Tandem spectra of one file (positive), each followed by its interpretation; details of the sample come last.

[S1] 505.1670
89.8608 / 4%, 137.0597 / 20% (C8H9O2+), 203.0525 / 90% (C6H12NaO6+), 212.8853 / 4%, 284.3069 / 5%, 325.1051 / 16% (C17H18NaO5+), 503.4706 / 5%, 505.1674 / 100% (C23H30NaO11+ precursor)
Assignment: Tentatively Hovetrichoside A, COc1cc(C(CO)C(OC2OC(CO)C(O)C(O)C2O)c2ccc(O)c(OC)c2)ccc1O or a related isomer (C23H30O11, [M+Na]+). Likely class: Stilbenes. Elutes at 112 s.
Candidates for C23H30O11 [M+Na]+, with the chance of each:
  Hovetrichoside A, COc1cc(C(CO)C(OC2OC(CO)C(O)C(O)C2O)c2ccc(O)c(OC)c2)ccc1O, p=0.60
  something else, p=0.40

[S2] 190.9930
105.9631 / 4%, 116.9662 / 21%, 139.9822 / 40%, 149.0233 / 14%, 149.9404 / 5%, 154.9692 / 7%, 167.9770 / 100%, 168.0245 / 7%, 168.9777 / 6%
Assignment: Reads as inorganic or metal-containing ion. Elutes at 112 s.

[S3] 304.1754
113.0597 / 100% (C6H9O2+), 137.0598 / 33% (C8H9O2+), 138.0632 / 5%, 185.1173 / 5% (C10H17O3+)
Assignment: Likely C=C(C)C(=O)OCCOCCOCCOC(=O)C(=C)C (C14H22O6, [M+NH4]+). Likely class: Carboxylic acids and derivatives. Elutes at 113 s.
Candidates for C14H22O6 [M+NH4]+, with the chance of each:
  C=C(C)C(=O)OCCOCCOCCOC(=O)C(=C)C, p=0.76
  something else, p=0.24

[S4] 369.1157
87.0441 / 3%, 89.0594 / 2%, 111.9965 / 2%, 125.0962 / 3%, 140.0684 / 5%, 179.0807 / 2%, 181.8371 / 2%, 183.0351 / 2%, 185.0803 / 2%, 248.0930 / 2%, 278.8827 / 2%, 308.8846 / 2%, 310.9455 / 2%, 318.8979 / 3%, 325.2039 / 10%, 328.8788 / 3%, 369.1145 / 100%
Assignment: Ion formula C15H22NaO9+; adduct and structure open. A better scan would help confirm this. Elutes at 113 s.

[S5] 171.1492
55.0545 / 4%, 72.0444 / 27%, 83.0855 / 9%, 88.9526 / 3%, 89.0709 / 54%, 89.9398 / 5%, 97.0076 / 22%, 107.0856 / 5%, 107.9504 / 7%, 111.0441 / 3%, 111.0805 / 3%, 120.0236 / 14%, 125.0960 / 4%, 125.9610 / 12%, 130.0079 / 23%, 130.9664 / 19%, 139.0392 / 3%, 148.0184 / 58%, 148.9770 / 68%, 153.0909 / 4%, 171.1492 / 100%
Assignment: Ion formula C9H19N2O+; adduct and structure open. A better scan would help confirm this. Some main peaks are unassigned, so the spectrum may be mixed. Elutes at 113 s.

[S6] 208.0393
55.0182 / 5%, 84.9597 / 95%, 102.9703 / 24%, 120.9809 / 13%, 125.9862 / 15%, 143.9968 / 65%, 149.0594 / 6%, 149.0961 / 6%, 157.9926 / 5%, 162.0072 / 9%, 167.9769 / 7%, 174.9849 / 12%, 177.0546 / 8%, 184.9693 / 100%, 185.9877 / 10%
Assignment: Reads as calcium adduct ion (CaC7H10N3O2+). Elutes at 114 s.

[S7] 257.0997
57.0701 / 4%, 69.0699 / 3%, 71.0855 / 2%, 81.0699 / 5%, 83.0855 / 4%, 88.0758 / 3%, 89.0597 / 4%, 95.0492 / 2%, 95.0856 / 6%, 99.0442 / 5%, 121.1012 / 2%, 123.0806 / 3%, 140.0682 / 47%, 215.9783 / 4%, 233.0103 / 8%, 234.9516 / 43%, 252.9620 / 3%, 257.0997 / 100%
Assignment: Ion formula C10H18NaO6+; adduct and structure open. Another ion of the same compound would help confirm this. Elutes at 117 s.

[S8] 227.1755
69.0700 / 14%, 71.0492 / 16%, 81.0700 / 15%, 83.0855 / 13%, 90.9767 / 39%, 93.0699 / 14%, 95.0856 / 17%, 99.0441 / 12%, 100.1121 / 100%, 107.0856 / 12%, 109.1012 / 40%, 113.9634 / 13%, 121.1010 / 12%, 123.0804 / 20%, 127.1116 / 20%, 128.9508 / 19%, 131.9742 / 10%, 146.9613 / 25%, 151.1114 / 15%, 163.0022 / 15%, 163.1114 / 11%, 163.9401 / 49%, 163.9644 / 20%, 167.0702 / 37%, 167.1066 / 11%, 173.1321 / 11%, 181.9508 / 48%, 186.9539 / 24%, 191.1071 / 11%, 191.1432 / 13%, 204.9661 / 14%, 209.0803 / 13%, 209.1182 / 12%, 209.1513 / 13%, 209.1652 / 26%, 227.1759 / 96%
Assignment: Best ion formula, uncertain: C12H23N2O2+. Elutes at 117 s.

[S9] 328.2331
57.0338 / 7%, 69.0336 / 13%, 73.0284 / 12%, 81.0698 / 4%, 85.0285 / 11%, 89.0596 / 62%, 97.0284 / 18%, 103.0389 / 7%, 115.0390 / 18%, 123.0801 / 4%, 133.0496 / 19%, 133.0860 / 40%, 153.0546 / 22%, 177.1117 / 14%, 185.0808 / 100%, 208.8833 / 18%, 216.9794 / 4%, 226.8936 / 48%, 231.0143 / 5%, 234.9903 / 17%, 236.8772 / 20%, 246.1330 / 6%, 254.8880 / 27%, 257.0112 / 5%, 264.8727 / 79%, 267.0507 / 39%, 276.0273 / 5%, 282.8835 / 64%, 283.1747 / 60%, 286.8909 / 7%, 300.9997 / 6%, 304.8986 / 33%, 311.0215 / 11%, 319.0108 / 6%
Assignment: Best ion formula, uncertain: C14H34NO7+. Some main peaks are unassigned, so the spectrum may be mixed. Elutes at 117 s.

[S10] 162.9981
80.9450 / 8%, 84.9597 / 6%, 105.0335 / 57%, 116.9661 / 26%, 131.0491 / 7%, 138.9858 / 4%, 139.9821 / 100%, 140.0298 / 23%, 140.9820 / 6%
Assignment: Reads as inorganic or metal-containing ion. A better scan would help confirm this. Elutes at 118 s.

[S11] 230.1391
57.0336 / 7% (C3H5O+), 60.0808 / 9% (C3H10N+), 61.0400 / 30%, 67.0541 / 14% (C5H7+), 69.0698 / 14% (C5H9+), 71.0489 / 7% (C4H7O+), 81.0695 / 23% (C6H9+), 83.0854 / 8% (C6H11+), 85.0645 / 8% (C5H9O+), 95.0491 / 46% (C6H7O+), 95.0855 / 34% (C7H11+), 97.0643 / 16% (C6H9O+), 99.0442 / 30% (C5H7O2+), 105.0693 / 19% (C8H9+), 107.0849 / 16% (C8H11+), 109.0641 / 17% (C7H9O+), 109.1004 / 22% (C8H13+), 111.0799 / 15% (C7H11O+), 114.0910 / 9% (C6H12NO+), 119.0851 / 8% (C9H11+), 123.0798 / 9% (C8H11O+), 125.0590 / 18% (C7H9O2+), 125.0958 / 7% (C8H13O+), 135.0800 / 9% (C9H11O+ (C2H9NO3 lost)), 147.1161 / 7%, 150.0909 / 15% (C9H12NO+ (C2H8O3 lost)), 151.0744 / 26% (C9H11O2+ (C2H9NO2 lost)), 153.0912 / 30% (C9H13O2+ (C2H7NO2 lost)), 165.9616 / 7%, 168.1020 / 32% (C9H14NO2+ (C2H6O2 lost)), 169.0847 / 7%, 170.1154 / 13%, 195.1118 / 41%, 211.1083 / 28%, 213.1223 / 23%, 230.1397 / 100% (C11H20NO4+ precursor)
Assignment: Best ion formula, uncertain: C11H20NO4+. Elutes at 118 s.

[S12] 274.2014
57.0702 / 18% (C4H9+), 69.0700 / 10% (C5H9+), 81.0697 / 10% (C6H9+), 84.9595 / 10%, 85.0283 / 10% (C4H5O2+), 95.0491 / 38% (C6H7O+), 95.0856 / 55% (C7H11+), 97.0649 / 30% (C6H9O+), 97.1011 / 32% (C7H13+), 99.0439 / 11% (C5H7O2+), 105.0700 / 11% (C8H9+), 107.0854 / 9% (C8H11+), 109.0647 / 10% (C7H9O+), 123.0808 / 16% (C8H11O+), 129.9789 / 10%, 140.1070 / 100%, 151.0753 / 13%, 153.0912 / 47%, 159.1162 / 9% (C12H15+), 168.1021 / 9%, 169.0860 / 13%, 169.1219 / 11% (C10H17O2+), 185.1172 / 51% (C10H17O3+ (C4H11NO lost)), 197.1180 / 17% (C11H17O3+ (C3H11NO lost)), 210.9332 / 12%, 210.9507 / 89%, 211.1325 / 57% (C12H19O3+ (C2H9NO lost)), 214.1438 / 17% (C11H20NO3+ (C3H8O lost)), 228.9611 / 41%, 232.1539 / 52% (C11H22NO4+ (C3H6 lost)), 232.9292 / 13%, 233.0779 / 33%, 250.9395 / 11%, 251.8849 / 11%, 257.1523 / 13%, 274.2008 / 63% (C14H28NO4+ precursor)
Assignment: Ion formula C14H28NO4+; adduct and structure open. A better scan would help confirm this. Elutes at 119 s.

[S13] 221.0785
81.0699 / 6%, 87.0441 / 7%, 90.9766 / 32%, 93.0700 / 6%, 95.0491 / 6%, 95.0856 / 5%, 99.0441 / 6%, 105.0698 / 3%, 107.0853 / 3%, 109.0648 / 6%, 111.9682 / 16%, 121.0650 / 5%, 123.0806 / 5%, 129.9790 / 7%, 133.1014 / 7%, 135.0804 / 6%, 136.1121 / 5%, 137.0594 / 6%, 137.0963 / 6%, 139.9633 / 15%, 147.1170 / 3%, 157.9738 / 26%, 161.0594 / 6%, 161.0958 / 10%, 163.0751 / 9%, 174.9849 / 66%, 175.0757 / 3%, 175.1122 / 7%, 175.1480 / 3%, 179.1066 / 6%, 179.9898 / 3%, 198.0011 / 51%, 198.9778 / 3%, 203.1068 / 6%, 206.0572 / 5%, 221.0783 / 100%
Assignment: Ion C10H14NaO4+, likely [M+Na]+ of C10H14O4; structure open. Some main peaks are unassigned, so the spectrum may be mixed. Elutes at 119 s.

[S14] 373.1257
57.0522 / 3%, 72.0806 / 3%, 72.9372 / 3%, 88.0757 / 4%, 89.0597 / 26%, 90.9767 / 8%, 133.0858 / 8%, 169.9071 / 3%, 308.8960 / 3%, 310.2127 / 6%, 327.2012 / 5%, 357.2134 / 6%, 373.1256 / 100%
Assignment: By mass alone: 133.0858 C6H13O3+, 89.0597 C4H9O2+, 88.0757 C4H10NO+, 72.0806 C4H10N+. Commonly read as 133.0858 (polyethylene glycol unit), 89.0597 (polyethylene glycol unit), though other structures fit. Formula: undetermined. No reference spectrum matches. Elutes at 119 s.

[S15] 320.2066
201.1122 / 100% (C10H17O4+), 202.1160 / 7%, 228.9138 / 4%, 256.9080 / 8%, 274.9195 / 5%, 303.1416 / 14%, 320.2070 / 41% (C15H30NO6+ precursor)
Assignment: Ion C15H30NO6+, likely [M+NH4]+ of C15H26O6; structure open. A better scan would help confirm this. Elutes at 121 s.

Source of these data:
MS platform: Q Exactive
Method: C18 positive ESI Q Exactive Plus
Run type: pooled QC
Dataset: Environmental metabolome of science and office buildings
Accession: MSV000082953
